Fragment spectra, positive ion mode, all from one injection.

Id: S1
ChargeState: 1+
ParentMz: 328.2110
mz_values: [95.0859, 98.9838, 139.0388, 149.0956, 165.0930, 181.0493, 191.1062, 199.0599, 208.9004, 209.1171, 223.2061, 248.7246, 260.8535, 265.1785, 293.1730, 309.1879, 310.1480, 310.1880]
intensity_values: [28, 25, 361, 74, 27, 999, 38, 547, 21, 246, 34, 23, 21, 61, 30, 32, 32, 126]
ion: [null, null, "C7H7O3+ loss of C10H23NO2", "C10H13O+ loss of C7H17NO4", null, null, null, "C9H11O5+ loss of C8H19N", null, "C12H17O3+ loss of C5H13NO2", null, null, null, "C16H25O3+ loss of CH5NO2", null, null, null, null]
C17H30NO5+; most likely C17H26O5 as [M+NH4]+. No structure assigned. Confidence 0.85. Retention time: 609 s.

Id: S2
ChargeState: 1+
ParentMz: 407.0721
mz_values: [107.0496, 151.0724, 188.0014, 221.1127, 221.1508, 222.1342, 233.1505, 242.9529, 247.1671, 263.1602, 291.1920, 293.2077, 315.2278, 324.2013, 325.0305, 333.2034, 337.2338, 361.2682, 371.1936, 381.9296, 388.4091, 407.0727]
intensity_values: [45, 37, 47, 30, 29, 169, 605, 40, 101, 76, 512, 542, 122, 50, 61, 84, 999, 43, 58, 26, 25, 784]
Best ion formula, uncertain: C20H16NaO8+. This ion alone may not settle the call. Some main peaks are unassigned, so the spectrum may be mixed. Retention time: 615 s.

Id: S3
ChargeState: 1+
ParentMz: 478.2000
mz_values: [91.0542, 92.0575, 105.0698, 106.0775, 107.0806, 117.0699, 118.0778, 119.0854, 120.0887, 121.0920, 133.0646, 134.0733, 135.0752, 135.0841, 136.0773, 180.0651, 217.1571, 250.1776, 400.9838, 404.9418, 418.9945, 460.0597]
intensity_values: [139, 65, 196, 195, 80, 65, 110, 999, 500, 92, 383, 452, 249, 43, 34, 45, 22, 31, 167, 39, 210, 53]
Fragments with one fitting formula: 119.0854 C9H11+, 117.0699 C9H9+, 105.0698 C8H9+, 91.0542 C7H7+. Formula: undetermined. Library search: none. Retention time: 620 s.

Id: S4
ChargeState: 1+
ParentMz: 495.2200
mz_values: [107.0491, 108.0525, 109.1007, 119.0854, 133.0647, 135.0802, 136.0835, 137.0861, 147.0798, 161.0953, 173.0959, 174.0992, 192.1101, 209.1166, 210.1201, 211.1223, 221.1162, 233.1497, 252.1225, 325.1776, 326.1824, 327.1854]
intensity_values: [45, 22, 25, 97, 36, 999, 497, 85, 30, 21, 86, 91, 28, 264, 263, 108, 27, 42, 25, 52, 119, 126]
Fragments with one fitting formula: 135.0802 C9H11O+, 119.0854 C9H11+. Formula: undetermined. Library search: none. Retention time: 621 s.

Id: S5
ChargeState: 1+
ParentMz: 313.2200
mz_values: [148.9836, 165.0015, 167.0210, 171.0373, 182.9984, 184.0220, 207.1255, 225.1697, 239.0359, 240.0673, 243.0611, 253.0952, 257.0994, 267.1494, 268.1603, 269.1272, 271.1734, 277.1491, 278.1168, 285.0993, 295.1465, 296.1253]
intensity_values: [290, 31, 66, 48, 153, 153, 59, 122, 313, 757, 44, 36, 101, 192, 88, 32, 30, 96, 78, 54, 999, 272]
Best ion formula, uncertain: C17H30NO4+. The selected precursor is its M+1 isotope peak. Retention time: 623 s.

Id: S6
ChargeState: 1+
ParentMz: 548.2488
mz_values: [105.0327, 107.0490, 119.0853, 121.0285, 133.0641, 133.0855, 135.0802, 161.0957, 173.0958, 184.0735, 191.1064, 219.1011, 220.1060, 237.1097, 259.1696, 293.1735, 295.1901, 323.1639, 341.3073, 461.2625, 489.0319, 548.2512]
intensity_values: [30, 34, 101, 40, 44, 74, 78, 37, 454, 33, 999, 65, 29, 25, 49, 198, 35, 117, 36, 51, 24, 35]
Fragments with one fitting formula: 135.0802 C9H11O+, 133.0855 C6H13O3+, 119.0853 C9H11+. Formula: undetermined. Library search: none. Retention time: 624 s.

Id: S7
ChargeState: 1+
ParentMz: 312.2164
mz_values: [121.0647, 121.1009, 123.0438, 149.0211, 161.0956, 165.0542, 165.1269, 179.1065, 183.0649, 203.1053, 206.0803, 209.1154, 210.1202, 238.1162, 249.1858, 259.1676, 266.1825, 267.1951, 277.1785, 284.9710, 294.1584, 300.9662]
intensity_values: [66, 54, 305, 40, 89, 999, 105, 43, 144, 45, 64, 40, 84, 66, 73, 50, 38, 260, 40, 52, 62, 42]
ion: ["C8H9O+ loss of C9H21NO3", "C9H13+ loss of C8H17NO4", "C7H7O2+ loss of C10H23NO2", null, "C11H13O+ loss of C6H17NO3", "C9H9O3+ loss of C8H21NO", "C11H17O+ loss of C6H13NO3", "C11H15O2+ loss of C6H15NO2", "C9H11O4+ loss of C8H19N", null, null, null, null, null, null, null, null, "C16H27O3+ loss of CH3NO", null, null, null, null]
C17H30NO4+; most likely C17H26O4 as [M+NH4]+. No structure assigned. Confidence 0.84. Retention time: 627 s.

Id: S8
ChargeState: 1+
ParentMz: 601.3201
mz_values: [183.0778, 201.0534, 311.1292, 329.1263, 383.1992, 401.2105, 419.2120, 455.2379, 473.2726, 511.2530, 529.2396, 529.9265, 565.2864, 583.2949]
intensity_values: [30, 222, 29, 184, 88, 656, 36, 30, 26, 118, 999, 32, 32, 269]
Ion formula C30H49O12+; adduct and structure open. A better scan would help confirm this. Some main peaks are unassigned, so the spectrum may be mixed. Retention time: 633 s.

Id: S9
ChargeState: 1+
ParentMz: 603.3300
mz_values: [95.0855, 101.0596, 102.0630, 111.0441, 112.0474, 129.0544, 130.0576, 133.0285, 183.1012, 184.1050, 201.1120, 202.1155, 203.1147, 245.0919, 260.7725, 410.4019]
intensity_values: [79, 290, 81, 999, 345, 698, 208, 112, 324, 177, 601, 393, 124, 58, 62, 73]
Fragments with one fitting formula: 129.0544 C6H9O3+, 111.0441 C6H7O2+, 101.0596 C5H9O2+, 95.0855 C7H11+. Formula: undetermined. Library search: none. Retention time: 636 s.

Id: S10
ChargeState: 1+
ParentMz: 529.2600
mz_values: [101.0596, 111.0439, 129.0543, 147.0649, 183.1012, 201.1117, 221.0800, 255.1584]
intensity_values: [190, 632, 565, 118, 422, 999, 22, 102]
Candidate ion formulas, none certain: C24H42NaO11+ (score 0.69, explains 98%). Top candidate: [M+Na]+ of C24H42O11. If C24H42NaO11+: main product ions: 255.1584 C14H23O4+, 201.1117 C10H17O4+, 183.1012 C10H15O3+, 147.0649 C6H11O4+, 129.0543 C6H9O3+, 111.0439 C6H7O2+, 101.0596 C5H9O2+. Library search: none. Retention time: 639 s.

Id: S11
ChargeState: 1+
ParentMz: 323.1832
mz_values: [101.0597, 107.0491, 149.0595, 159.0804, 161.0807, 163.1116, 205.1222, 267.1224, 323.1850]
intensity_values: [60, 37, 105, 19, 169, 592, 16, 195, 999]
ion: ["C5H9O2+", "C7H7O+", "C9H9O2+ loss of C9H18O3", null, "C7H13O4+ loss of C11H14O", "C11H15O+ loss of C7H12O4", null, "C14H19O5+ loss of C4H8", "C18H27O5+ (precursor)"]
Best ion formula, uncertain: C18H27O5+. Confidence 0.60. Retention time: 640 s.
Candidates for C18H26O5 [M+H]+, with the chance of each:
CC(C)(C)c1cc(CCC(=O)OCC2(CO)COC2)ccc1O (in silico) 0.14
none of these 0.86

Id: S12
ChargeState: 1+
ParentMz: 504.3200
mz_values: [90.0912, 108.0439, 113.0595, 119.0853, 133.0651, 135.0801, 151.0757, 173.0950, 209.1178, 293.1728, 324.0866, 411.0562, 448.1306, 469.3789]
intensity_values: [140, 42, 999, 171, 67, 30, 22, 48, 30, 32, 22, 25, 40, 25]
Fragments with one fitting formula: 119.0853 C9H11+, 113.0595 C6H9O2+, 90.0912 C4H12NO+. Candidate ion formulas, none certain: C31H42N3O3+ (score 0.08, explains 68%). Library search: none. Retention time: 658 s.

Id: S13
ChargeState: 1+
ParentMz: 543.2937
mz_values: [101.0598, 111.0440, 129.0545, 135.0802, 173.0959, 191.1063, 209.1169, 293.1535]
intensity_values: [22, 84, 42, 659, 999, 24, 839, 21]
ion: [null, "C6H7O2+", "C6H9O3+", "C9H11O+", "C12H13O+", null, "C12H17O3+", null]
Best ion formula, uncertain: C31H43O8+. Confidence 0.70. Retention time: 662 s.

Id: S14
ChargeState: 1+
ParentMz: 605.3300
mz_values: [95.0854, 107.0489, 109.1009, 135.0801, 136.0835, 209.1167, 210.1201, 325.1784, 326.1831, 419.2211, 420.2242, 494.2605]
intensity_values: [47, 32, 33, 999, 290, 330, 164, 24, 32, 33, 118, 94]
Best ion formula, uncertain: C36H46NO7+. The selected precursor is its M+1 isotope peak. Confidence 0.56. Retention time: 670 s.

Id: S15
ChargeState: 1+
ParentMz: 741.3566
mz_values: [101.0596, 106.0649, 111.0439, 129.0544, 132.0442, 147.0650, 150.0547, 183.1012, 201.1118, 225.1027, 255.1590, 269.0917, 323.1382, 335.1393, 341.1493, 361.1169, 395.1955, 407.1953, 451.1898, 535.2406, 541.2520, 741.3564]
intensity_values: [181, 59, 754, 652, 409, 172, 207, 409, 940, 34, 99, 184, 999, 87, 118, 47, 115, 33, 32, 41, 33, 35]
Fragments with one fitting formula: 147.0650 C6H11O4+, 129.0544 C6H9O3+, 111.0439 C6H7O2+, 106.0649 C7H8N+, 101.0596 C5H9O2+. Candidate ion formulas, none certain: C39H53N2O12+ (score 0.15, explains 100%). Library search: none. Retention time: 671 s.

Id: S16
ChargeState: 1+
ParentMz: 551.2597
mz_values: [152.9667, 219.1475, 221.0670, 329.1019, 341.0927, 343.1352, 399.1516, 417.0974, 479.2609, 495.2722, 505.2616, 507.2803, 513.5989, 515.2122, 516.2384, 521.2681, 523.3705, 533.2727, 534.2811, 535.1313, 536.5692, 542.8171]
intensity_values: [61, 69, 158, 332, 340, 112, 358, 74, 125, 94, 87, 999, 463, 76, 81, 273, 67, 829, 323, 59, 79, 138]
Best ion formula, uncertain: C30H40NaO8+. A better scan would help confirm this. Some main peaks are unassigned, so the spectrum may be mixed. Retention time: 675 s.

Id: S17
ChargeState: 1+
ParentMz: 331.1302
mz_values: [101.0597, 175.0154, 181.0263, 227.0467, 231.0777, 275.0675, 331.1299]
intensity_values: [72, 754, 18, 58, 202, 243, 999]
ion: ["C5H9O2+", "C6H8O4P+ loss of C9H16O2", null, "C10H12O4P+ loss of C5H12O2", "C10H16O4P+ loss of C5H8O2", "C11H16O6P+ loss of C4H8", "C15H24O6P+ (precursor)"]
Best ion formula, uncertain: C15H24O6P+. Confidence 0.50. Retention time: 681 s.
Candidates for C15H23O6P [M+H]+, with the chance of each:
CCCCOP(=O)(OCC1(CO)COC1)Oc1ccccc1 (in silico) 0.15
none of these 0.85

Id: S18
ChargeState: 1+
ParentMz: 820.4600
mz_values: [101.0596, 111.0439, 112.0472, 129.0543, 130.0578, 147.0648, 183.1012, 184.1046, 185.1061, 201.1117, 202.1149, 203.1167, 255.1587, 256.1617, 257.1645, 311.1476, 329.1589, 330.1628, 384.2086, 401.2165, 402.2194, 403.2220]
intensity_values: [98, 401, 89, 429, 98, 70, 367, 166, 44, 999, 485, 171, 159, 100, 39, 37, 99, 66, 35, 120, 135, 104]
Fragments with one fitting formula: 129.0543 C6H9O3+, 111.0439 C6H7O2+, 101.0596 C5H9O2+. Formula: undetermined. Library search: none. Retention time: 683 s.

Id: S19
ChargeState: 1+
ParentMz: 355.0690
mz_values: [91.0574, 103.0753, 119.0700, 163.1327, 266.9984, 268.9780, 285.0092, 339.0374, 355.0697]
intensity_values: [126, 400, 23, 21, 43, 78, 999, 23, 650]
Likely siloxane background ion. Confidence 0.95. Retention time: 685 s.

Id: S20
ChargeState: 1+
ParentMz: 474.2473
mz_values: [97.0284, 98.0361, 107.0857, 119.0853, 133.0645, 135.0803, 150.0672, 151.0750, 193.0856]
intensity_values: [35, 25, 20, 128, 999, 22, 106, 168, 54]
ion: [null, null, null, "C9H11+", "C9H9O+", null, "C9H10O2+•", "C9H11O2+", "C11H13O3+"]
Best ion formula, uncertain: C26H36NO7+. A better scan would help confirm this. Confidence 0.73. Retention time: 685 s.

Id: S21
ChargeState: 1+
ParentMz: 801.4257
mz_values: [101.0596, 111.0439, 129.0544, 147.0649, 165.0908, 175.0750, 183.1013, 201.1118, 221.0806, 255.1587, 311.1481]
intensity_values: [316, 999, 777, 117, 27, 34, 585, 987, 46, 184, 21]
ion: ["C5H9O2+", "C6H7O2+", "C6H9O3+", "C6H11O4+", null, null, "C10H15O3+", "C10H17O4+", "C12H13O4+", "C14H23O4+", null]
Best ion formula, uncertain: C40H65O16+. Confidence 0.82. Retention time: 689 s.
Candidates, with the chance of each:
(AA-BD)2 cylic, O=C1CCCCC(=O)OCCCCOC(=O)CCCCC(=O)OCCCCO1 as [2M+H]+ 0.17
O=C1CCCCC(=O)OCCCCOC(=O)CCCCC(=O)OCCCCOC(=O)CCCCC(=O)OCCCCOC(=O)CCCCC(=O)OCCCCO1 as [M+H]+ 0.11
CC1COC(=O)CCCCC(=O)OCC(C)COC(=O)CCCCC(=O)OC1 as [2M+H]+ (in silico) 0.03
CC1OC(=O)CCCCC(=O)OC(C)C(C)OC(=O)CCCCC(=O)OC1C as [2M+H]+ (in silico) 0.03
none of these 0.66

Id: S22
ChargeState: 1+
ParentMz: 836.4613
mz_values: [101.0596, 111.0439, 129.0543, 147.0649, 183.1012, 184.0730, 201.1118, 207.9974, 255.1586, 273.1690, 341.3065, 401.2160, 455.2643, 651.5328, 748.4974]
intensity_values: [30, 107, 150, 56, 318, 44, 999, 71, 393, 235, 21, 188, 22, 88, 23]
ion: [null, "C6H7O2+", "C6H9O3+", "C6H11O4+", "C10H15O3+", null, "C10H17O4+", null, "C14H23O4+", "C14H25O5+", null, "C20H33O8+", null, null, null]
C40H70NO17+; most likely C40H66O17 as [M+NH4]+. No structure assigned. Confidence 0.77. Retention time: 689 s.
Candidates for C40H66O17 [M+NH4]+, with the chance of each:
O=C(O)CCCCC(=O)OCCCCOC(=O)CCCCC(=O)OCCCCOC(=O)CCCCC(=O)OCCCCOC(=O)CCCCC(=O)OCCCCO (in silico) 0.20
none of these 0.80

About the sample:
Organism: Homo sapiens
Acquired on: LTQ Orbitrap Velos
Preparation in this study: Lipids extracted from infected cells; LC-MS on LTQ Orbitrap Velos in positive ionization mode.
Dose: MOI 5
Time: 0 h post-infection
Treatment: mock infection
Material: cells
Method: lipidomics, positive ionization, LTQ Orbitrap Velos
Strain: 2B4
Study: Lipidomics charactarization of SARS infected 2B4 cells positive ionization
